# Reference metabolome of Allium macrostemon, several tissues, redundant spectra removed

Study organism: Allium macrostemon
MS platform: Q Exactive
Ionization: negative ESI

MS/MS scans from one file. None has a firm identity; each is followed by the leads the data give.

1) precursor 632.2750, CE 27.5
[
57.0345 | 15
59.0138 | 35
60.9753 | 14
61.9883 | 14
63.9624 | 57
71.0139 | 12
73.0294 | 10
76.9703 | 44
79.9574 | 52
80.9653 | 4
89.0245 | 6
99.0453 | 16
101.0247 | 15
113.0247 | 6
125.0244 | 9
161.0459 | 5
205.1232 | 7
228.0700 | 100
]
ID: Ranked ion formulas (unconfirmed): C29H46NO12S-, score 0.09. By mass alone: 161.0459 C6H9O5-, 125.0244 C6H5O3-, 113.0247 C5H5O3-, 101.0247 C4H5O3-, 99.0453 C5H7O2-, 89.0245 C3H5O3-, 73.0294 C3H5O2-, 71.0139 C3H3O2-, 59.0138 C2H3O2-, 57.0345 C3H5O-.

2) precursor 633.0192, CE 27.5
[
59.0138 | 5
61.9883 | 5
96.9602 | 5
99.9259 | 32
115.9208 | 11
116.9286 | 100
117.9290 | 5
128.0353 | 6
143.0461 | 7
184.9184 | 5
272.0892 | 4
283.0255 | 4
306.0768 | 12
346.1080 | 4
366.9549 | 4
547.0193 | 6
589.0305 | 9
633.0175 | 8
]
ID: Reads as inorganic or metal-containing ion.

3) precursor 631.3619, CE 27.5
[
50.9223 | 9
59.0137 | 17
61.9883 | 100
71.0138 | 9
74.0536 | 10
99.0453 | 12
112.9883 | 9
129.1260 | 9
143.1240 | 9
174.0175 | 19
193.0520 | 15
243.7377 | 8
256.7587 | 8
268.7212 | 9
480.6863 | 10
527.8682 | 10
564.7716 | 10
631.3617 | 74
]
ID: By mass alone: 99.0453 C5H7O2-, 71.0138 C3H3O2-, 59.0137 C2H3O2-.
